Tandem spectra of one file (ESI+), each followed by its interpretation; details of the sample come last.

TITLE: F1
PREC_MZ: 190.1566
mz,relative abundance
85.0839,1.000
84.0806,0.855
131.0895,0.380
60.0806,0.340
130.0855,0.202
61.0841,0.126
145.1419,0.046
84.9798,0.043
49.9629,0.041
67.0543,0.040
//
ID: By mass alone: 84.0806 C5H10N+, 60.0806 C3H10N+. The spectrum may be mixed. RT = 12.2 min CE 50.

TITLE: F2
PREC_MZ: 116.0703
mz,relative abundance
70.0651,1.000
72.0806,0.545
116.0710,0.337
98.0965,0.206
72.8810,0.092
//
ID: C5H10NO2+; most likely C5H9NO2 as [M+H]+. No structure assigned. Confidence 0.78. RT = 12.2 min CE 50.
Possible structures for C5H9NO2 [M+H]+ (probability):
- 3-amino-5-methyloxolan-2-one, CC1CC(N)C(=O)O1 (7%)
- Proline, O=C(O)C1CCCN1 (3%)
- none of these (90%)
Peak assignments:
- 116.0710: C5H10NO2+ (precursor)
- 72.0806: C4H10N+ (CO2 lost)
- 70.0651: C4H8N+ (CH2O2 lost)

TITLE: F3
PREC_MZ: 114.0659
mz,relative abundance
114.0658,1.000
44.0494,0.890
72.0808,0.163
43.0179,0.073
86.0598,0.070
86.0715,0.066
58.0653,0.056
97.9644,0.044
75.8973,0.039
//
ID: Likely Creatinine, CN1CC(=O)NC1=N (C4H7N3O, [M+H]+). Confidence 0.87. RT = 12.3 min CE 50.
Possible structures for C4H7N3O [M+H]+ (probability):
- Creatinine, CN1CC(=O)NC1=N (87%)
- none of these (13%)
Peak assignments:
- 114.0658: C4H8N3O+ (precursor)
- 86.0715: C3H8N3+ (CO lost)
- 58.0653: C3H8N+ (CN2O lost)
- 44.0494: C2H6N+ (C2H2N2O lost)
- 43.0179: C2H3O+ (C2H5N3 lost)

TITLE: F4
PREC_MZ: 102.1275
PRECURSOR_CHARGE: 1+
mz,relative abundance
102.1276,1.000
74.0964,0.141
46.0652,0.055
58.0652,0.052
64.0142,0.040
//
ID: Likely Triethylamine, CCN(CC)CC (C6H15N, [M+H]+). Class: Organonitrogen compounds. Confidence 0.71. RT = 12.3 min CE 50.
Possible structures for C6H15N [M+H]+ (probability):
- Triethylamine, CCN(CC)CC (71%)
- none of these (29%)
Peak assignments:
- 102.1276: C6H16N+ (precursor)
- 74.0964: C4H12N+ (C2H4 lost)
- 58.0652: C3H8N+ (C3H8 lost)
- 46.0652: C2H8N+ (C4H8 lost)

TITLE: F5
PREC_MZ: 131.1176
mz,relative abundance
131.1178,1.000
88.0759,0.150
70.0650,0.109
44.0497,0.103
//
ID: C6H15N2O+; most likely C6H14N2O as [M+H]+. No structure assigned. Confidence 0.74. RT = 12.3 min CE 50.
Possible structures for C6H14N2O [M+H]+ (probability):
- 1-Piperazineethanol, OCCN1CCNCC1 (11%)
- none of these (89%)
Peak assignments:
- 131.1178: C6H15N2O+ (precursor)
- 88.0759: C4H10NO+ (C2H5N lost)
- 70.0650: C4H8N+ (C2H7NO lost)
- 44.0497: C2H6N+ (C4H9NO lost)

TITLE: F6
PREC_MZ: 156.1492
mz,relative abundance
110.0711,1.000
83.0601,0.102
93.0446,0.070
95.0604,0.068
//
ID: Ion formula probably C8H18N3+. Some main peaks are unassigned, so the spectrum may be mixed. The spectrum may be mixed. RT = 12.3 min CE 50.

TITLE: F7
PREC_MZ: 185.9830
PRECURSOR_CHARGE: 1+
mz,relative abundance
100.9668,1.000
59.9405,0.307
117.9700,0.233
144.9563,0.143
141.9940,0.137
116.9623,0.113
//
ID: Reads as inorganic or metal-containing ion. Confidence 0.80. RT = 12.3 min CE 50.

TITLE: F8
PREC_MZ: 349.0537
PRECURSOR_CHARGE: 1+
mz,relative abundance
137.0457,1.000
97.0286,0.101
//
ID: Likely Inosine-5'-monophosphate, O=c1nc[nH]c2c1ncn2C1OC(COP(=O)(O)O)C(O)C1O (C10H13N4O8P, [M+H]+). Class: Purine nucleotides. Confidence 0.88. RT = 12.3 min CE 50.
Possible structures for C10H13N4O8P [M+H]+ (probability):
- Inosine-5'-monophosphate, O=c1nc[nH]c2c1ncn2C1OC(COP(=O)(O)O)C(O)C1O (88%)
- none of these (12%)
Peak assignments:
- 137.0457: C5H5N4O+
- 97.0286: C5H5O2+

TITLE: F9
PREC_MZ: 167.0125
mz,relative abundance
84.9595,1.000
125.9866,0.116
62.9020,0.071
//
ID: Probably not a sample metabolite as such: calcium adduct ion, CaC5H7N2O2+. A better scan would help confirm this. Confidence 0.87. RT = 12.3 min CE 50.

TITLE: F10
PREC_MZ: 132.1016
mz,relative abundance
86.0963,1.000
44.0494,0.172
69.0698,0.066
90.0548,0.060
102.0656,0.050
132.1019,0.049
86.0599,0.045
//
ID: Likely Leucine, CC(C)CC(N)C(=O)O or a close isomer (C6H13NO2, [M+H]+). Confidence 0.82. RT = 12.3 min CE 50.
Possible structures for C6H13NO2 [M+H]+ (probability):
- Leucine, CC(C)CC(N)C(=O)O (82%)
- none of these (18%)
Peak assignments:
- 132.1019: C6H14NO2+ (precursor)
- 90.0548: C3H8NO2+ (C3H6 lost)
- 86.0963: C5H12N+ (CH2O2 lost)
- 86.0599: C4H8NO+ (C2H6O lost)
- 69.0698: C5H9+ (CH5NO2 lost)
- 44.0494: C2H6N+ (C4H8O2 lost)

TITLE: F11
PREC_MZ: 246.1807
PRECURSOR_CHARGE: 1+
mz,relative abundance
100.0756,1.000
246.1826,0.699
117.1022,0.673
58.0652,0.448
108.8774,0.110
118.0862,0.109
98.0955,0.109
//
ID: Formula candidates: C11H24N3O3+ (81% of fragment height). The first would be C11H23N3O3 as [M+H]+. Under C11H24N3O3+: fragments: 118.0862 C5H12NO2+, 117.1022 C5H13N2O+, 100.0756 C5H10NO+, 98.0955 C6H12N+, 58.0652 C3H8N+. RT = 12.3 min CE 50.

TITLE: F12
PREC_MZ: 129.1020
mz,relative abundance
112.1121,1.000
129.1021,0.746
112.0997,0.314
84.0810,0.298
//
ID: C6H13N2O+; most likely C6H12N2O as [M+H]+. No structure assigned. RT = 12.3 min CE 50.

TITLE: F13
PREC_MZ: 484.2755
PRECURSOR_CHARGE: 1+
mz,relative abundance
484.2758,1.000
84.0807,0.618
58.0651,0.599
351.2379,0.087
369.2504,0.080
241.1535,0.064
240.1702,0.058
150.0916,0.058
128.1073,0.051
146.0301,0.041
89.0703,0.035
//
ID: By mass alone: 150.0916 C9H12NO+, 84.0807 C5H10N+, 58.0651 C3H8N+. RT = 12.3 min CE 50.

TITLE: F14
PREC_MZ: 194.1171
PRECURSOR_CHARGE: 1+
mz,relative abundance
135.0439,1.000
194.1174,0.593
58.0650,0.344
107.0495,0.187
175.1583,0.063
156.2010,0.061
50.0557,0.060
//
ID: Mass differences fit C3H9N to 135.0439. By mass alone: 107.0495 C7H7O+, 58.0650 C3H8N+. RT = 12.3 min CE 50.

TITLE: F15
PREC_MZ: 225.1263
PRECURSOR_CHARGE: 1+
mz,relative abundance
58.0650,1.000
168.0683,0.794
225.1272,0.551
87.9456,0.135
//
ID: C8H21N2O3S+; most likely C8H20N2O3S as [M+H]+. No structure assigned. Confidence 0.74. RT = 12.3 min CE 50.
Peak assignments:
- 225.1272: C8H21N2O3S+ (precursor)
- 168.0683: C5H14NO3S+ (C3H7N lost)
- 58.0650: C3H8N+

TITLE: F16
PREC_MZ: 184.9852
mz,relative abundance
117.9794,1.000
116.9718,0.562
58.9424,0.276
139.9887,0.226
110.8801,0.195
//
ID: Reads as inorganic or metal-containing ion. Confidence 0.65. RT = 12.3 min CE 50.

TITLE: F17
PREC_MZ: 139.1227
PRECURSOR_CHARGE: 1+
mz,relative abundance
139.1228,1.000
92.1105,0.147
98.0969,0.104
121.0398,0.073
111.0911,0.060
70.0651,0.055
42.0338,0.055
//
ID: Ion formula C8H15N2+; adduct and structure open. Confidence 0.94. RT = 12.3 min CE 50.
Peak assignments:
- 139.1228: C8H15N2+ (precursor)
- 111.0911: C6H11N2+ (C2H4 lost)
- 98.0969: C6H12N+ (C2H3N lost)
- 70.0651: C4H8N+ (C4H7N lost)
- 42.0338: C2H4N+ (C6H11N lost)

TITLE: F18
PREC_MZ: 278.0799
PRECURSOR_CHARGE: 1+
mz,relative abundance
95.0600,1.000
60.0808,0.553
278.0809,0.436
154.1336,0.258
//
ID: C9H16N3O5S+; most likely C9H16N3O5S as [M]+. No structure assigned. A better scan would help confirm this. Confidence 0.87. RT = 12.3 min CE 50.
Possible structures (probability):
- C[N+](C)(C)C(Cc1cnc(S(=O)(=O)O)[nH]1)C(=O)[O-] as [M]+ (12%)
- C[N+](C)(C)C(Cc1cn(S(=O)(=O)O)cn1)C(=O)O as [M]+ (in silico) (7%)
- none of these (81%)
Peak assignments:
- 278.0809: C9H16N3O5S+ (precursor)
- 154.1336: C8H16N3+
- 95.0600: C5H7N2+
- 60.0808: C3H10N+

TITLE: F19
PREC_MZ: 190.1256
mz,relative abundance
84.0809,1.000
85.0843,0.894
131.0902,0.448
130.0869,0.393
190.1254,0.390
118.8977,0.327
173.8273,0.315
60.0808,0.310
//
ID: Ion formula probably C9H20NOS+. The spectrum may be mixed. RT = 12.3 min CE 50.

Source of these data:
Organism or sample type: Homo sapiens (uninfected)
Acquired on: Thermo Orbitrap Exploris 240
Dose: 41 µM
Health: uninfected
Time: 12 h
Material: red blood cells
Sample: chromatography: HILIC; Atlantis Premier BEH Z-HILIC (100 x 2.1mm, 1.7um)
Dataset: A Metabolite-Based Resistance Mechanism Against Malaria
